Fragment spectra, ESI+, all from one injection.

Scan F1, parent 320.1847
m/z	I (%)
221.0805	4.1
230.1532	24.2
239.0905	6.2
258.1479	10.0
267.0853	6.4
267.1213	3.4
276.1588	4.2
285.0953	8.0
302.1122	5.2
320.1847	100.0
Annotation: Tentative composition C18H26NO4+. Estimated probability 0.76. RT 2.7 min.
Annotated peaks: 221.0805 = C12H13O4+ (loss of C6H13N); 230.1532 = C15H20NO+ (loss of C3H6O3); 258.1479 = C16H20NO2+ (loss of C2H6O2); 276.1588 = C16H22NO3+ (loss of C2H4O); 320.1847 = precursor

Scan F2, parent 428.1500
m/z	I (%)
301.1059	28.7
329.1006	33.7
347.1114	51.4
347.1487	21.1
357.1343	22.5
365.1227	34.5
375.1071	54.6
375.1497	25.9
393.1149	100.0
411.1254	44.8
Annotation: Formula: undetermined. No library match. RT 2.7 min.

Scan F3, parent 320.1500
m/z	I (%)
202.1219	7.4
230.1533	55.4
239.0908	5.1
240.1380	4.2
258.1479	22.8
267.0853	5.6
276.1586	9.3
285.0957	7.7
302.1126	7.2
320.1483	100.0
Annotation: Ion C17H22NO5+, likely [M+H]+ of C17H21NO5; structure open. Estimated probability 0.86. RT 2.8 min.
Annotated peaks: 202.1219 = C13H16NO+ (loss of C4H6O4); 230.1533 = C15H20NO+ (loss of C2H2O4); 239.0908 = C12H15O5+ (loss of C5H7N); 240.1380 = C16H18NO+ (loss of CH4O4); 258.1479 = C16H20NO2+ (loss of CH2O3); 276.1586 = C16H22NO3+ (loss of CO2); 320.1483 = precursor

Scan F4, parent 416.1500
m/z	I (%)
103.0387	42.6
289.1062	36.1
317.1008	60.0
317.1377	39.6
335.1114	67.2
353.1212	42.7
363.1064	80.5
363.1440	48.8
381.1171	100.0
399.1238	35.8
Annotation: Losses from the precursor: NH3 to 399.1238. By mass alone: 103.0387 C4H7O3+. Formula: undetermined. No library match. RT 3.1 min.

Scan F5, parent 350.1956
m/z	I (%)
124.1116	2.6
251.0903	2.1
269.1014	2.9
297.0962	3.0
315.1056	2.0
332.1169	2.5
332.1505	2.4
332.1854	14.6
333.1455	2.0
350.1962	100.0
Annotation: Tentative composition C19H28NO5+. Estimated probability 0.85. RT 3.0 min.
Annotated peaks: 124.1116 = C8H14N+; 251.0903 = C13H15O5+ (loss of C6H13N); 332.1854 = C19H26NO4+ (loss of H2O); 350.1962 = precursor

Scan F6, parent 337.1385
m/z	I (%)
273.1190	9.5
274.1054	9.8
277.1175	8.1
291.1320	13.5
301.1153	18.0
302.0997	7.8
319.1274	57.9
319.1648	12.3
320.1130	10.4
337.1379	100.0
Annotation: Ion C16H21N2O6+, likely [M+H]+ of C16H20N2O6; structure open. Estimated probability 0.76. RT 2.7 min.
Annotated peaks: 273.1190 = C12H19NO6+•; 277.1175 = C14H17N2O4+ (loss of C2H4O2); 319.1274 = C16H19N2O5+ (loss of H2O); 320.1130 = C16H18NO6+ (loss of NH3); 337.1379 = precursor

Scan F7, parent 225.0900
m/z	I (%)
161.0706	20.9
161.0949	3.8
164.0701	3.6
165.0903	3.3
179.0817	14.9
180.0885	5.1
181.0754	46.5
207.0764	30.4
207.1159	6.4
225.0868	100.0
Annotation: Formula: undetermined. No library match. RT 3.0 min.

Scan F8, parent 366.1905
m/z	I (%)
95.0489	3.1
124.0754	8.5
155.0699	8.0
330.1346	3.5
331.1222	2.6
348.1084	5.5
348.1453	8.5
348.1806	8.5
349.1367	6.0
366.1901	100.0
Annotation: Losses from the precursor: H2O to 348.1806. By mass alone: 155.0699 C8H11O3+, 124.0754 C7H10NO+, 95.0489 C6H7O+. Formula: undetermined. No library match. RT 3.0 min.

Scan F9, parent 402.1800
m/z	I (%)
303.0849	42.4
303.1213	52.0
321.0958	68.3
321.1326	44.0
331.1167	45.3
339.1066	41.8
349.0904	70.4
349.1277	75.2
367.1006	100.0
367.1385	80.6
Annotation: Reads as metal adduct ion. Estimated probability 0.85. RT 2.8 min.

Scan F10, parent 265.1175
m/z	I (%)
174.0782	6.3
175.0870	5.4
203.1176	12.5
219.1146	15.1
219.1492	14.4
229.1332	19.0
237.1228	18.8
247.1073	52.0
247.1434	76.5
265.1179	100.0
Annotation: Ion formula C13H17N2O4+; adduct and structure open. RT 2.9 min.

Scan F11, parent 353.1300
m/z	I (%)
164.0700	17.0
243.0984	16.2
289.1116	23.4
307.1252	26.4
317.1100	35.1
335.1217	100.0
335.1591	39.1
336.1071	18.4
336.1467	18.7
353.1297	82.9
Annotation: Reads as metal adduct ion. Estimated probability 0.63. RT 2.6 min.

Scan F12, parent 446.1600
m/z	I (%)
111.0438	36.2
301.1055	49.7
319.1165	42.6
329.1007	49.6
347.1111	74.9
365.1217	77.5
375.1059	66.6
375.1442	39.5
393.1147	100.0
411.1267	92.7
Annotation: By mass alone: 111.0438 C6H7O2+. Formula: undetermined. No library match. RT 3.0 min.

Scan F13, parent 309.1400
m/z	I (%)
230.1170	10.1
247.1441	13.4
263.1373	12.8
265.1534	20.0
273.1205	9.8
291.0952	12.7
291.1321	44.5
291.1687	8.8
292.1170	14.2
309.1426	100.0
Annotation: Reads as metal adduct ion. Estimated probability 0.69. RT 3.1 min.

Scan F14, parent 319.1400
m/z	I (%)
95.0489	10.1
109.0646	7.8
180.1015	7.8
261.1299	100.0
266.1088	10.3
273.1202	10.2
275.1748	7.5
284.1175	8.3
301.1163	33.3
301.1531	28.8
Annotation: By mass alone: 109.0646 C7H9O+, 95.0489 C6H7O+. Formula: undetermined. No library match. RT 2.9 min.

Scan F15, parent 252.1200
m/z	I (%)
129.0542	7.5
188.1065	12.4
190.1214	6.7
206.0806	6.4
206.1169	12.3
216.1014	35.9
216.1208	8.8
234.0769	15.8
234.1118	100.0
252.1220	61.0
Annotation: Ion C13H18NO4+, likely [M+H]+ of C13H17NO4; structure open. Estimated probability 0.72. RT 2.7 min.
Annotated peaks: 129.0542 = C6H9O3+ (loss of C7H9NO); 188.1065 = C12H14NO+ (loss of CH2O2 + H2O); 190.1214 = C12H16NO+ (loss of CH2O3); 206.0806 = C11H12NO3+ (loss of C2H6O); 206.1169 = C12H16NO2+ (loss of CH2O2); 216.1014 = C13H14NO2+ (loss of 2 H2O); 234.1118 = C13H16NO3+ (loss of H2O); 252.1220 = precursor

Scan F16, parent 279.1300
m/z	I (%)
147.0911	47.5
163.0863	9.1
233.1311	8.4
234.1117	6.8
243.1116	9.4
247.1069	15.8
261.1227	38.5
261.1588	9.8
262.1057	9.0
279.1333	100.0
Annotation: Formula: undetermined. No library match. RT 3.1 min.

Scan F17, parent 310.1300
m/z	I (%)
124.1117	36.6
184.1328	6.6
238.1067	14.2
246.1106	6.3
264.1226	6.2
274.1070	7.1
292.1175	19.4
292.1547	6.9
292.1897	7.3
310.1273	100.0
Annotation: Tentative composition C15H20NO6+. Estimated probability 0.79. RT 2.9 min.
Annotated peaks: 124.1117 = C8H14N+ (loss of C7H6O6); 238.1067 = C12H16NO4+ (loss of C3H4O2); 264.1226 = C14H18NO4+ (loss of CH2O2); 274.1070 = C15H16NO4+ (loss of 2 H2O); 292.1175 = C15H18NO5+ (loss of H2O); 310.1273 = precursor

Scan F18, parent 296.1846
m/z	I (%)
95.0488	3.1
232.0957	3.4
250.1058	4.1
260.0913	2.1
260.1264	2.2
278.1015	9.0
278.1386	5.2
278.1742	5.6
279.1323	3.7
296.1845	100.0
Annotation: Tentative composition C16H26NO4+. RT 2.9 min.

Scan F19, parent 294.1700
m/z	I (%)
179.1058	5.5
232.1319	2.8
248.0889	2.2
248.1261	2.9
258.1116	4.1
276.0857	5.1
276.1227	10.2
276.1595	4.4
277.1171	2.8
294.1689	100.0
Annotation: Ion formula C16H24NO4+; adduct and structure open. RT 2.6 min.

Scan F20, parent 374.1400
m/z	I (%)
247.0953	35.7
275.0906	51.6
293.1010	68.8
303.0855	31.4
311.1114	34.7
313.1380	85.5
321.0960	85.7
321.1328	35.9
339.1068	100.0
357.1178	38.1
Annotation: Likely calcium adduct ion: CaC16H29NO4Cl+. Estimated probability 0.71. RT 2.6 min.

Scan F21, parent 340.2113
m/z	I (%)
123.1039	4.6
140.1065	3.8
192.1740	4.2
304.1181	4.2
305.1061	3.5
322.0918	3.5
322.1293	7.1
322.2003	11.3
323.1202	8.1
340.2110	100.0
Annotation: Tentative composition C18H30NO5+. RT 2.7 min.

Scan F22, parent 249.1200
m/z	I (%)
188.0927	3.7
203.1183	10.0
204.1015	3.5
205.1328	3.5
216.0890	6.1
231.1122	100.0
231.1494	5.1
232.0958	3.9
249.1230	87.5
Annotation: Ion C13H17N2O3+, likely [M+H]+ of C13H16N2O3; structure open. Estimated probability 0.81. RT 2.8 min.
Annotated peaks: 203.1183 = C12H15N2O+ (loss of CH2O2); 231.1122 = C13H15N2O2+ (loss of H2O); 249.1230 = precursor

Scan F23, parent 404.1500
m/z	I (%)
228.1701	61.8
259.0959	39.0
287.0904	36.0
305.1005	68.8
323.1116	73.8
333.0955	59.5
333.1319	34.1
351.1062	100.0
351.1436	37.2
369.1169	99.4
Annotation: Reads as metal adduct ion. Estimated probability 0.74. RT 2.7 min.

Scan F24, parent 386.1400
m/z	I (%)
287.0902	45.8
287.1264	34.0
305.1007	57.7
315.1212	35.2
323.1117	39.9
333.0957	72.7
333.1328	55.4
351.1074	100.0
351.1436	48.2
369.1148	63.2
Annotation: Formula: undetermined. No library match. RT 2.8 min.

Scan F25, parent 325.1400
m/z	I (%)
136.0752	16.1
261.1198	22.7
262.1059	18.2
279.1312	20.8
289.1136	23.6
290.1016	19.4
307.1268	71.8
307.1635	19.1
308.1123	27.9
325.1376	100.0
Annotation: Tentative composition C15H21N2O6+. A better scan would help confirm this. Estimated probability 0.78. RT 2.9 min.
Annotated peaks: 136.0752 = C8H10NO+ (loss of C7H11NO5); 262.1059 = C14H16NO4+ (loss of CH5NO2); 290.1016 = C15H16NO5+ (loss of H2O + NH3); 307.1268 = C15H19N2O5+ (loss of H2O); 308.1123 = C15H18NO6+ (loss of NH3); 325.1376 = precursor

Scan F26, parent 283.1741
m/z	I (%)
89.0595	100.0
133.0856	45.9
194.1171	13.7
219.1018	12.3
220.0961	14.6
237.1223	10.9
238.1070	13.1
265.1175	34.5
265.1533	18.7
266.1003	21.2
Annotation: By mass alone: 89.0595 C4H9O2+. Formula: undetermined. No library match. RT 2.8 min.

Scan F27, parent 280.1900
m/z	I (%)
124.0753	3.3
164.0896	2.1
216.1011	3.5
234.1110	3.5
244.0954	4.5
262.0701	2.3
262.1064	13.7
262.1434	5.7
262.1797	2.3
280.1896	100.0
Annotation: Tentative composition C16H26NO3+. This spectrum alone may not be enough to confirm it. RT 2.7 min.

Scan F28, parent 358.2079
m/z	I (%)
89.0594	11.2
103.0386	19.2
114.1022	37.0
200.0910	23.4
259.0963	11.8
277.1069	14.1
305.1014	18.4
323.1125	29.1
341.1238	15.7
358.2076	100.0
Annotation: Tentatively CC(C)CC(NC(=O)C1OC1C(=O)O)C(=O)NCCCCNC(=N)N or a related isomer (C15H27N5O5, [M+H]+). Estimated probability 0.66. RT 2.9 min.
Ranked candidates for C15H27N5O5 [M+H]+: CC(C)CC(NC(=O)C1OC1C(=O)O)C(=O)NCCCCNC(=N)N: 0.13; none of these: 0.87
Annotated peaks: 89.0594 = C4H9O2+; 103.0386 = C4H7O3+; 114.1022 = C5H12N3+; 200.0910 = C9H14NO4+ (loss of C6H14N4O); 358.2076 = precursor

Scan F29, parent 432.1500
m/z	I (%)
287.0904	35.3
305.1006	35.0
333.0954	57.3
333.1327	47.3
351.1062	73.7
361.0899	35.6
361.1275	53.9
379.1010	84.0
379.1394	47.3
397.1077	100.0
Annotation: Ion C18H26NO11+, likely [M+NH4]+ of C18H22O11; structure open. Estimated probability 0.91. RT 2.7 min.
Annotated peaks: 287.0904 = C16H15O5+ (loss of C2H11NO6); 305.1006 = C16H17O6+ (loss of C2H9NO5); 333.0954 = C17H17O7+ (loss of CH9NO4); 351.1062 = C17H19O8+ (loss of CH7NO3); 361.0899 = C18H17O8+ (loss of H9NO3); 379.1010 = C18H19O9+ (loss of 2 H2O + NH3)

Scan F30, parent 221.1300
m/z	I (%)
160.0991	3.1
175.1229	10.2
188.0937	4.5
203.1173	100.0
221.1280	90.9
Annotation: Ion C12H17N2O2+, likely [M+H]+ of C12H16N2O2; structure open. Estimated probability 0.80. RT 3.0 min.
Annotated peaks: 175.1229 = C11H15N2+ (loss of CH2O2); 203.1173 = C12H15N2O+ (loss of H2O); 221.1280 = precursor

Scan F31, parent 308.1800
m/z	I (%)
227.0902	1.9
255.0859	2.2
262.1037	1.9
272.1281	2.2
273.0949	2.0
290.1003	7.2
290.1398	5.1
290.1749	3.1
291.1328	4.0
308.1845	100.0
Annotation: Formula: undetermined. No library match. RT 2.8 min.

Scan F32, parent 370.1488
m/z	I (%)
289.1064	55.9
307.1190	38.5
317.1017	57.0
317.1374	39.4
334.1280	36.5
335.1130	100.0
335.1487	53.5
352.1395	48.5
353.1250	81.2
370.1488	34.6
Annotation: Ion formula C17H24NO8+; adduct and structure open. Estimated probability 1.00. RT 3.1 min.
Annotated peaks: 289.1064 = C16H17O5+ (loss of CH7NO3); 317.1017 = C17H17O6+ (loss of 2 H2O + NH3); 334.1280 = C17H20NO6+ (loss of 2 H2O); 370.1488 = precursor

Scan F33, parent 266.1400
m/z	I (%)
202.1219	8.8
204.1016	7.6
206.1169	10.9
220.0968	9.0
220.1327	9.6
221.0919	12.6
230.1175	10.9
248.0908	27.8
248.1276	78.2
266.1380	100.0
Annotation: Likely calcium adduct ion: CaC11H25NO2Na+. Estimated probability 0.70. RT 2.8 min.

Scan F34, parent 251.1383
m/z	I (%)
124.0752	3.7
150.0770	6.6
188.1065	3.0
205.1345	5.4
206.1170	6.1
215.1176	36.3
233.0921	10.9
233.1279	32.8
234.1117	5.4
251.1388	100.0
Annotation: Ion C13H19N2O3+, likely [M+H]+ of C13H18N2O3; structure open. Estimated probability 0.70. RT 3.0 min.
Annotated peaks: 124.0752 = C7H10NO+ (loss of C6H9NO2); 188.1065 = C12H14NO+ (loss of CH5NO2); 206.1170 = C12H16NO2+ (loss of CH3NO); 215.1176 = C13H15N2O+ (loss of 2 H2O); 233.1279 = C13H17N2O2+ (loss of H2O); 234.1117 = C13H16NO3+ (loss of NH3); 251.1388 = precursor
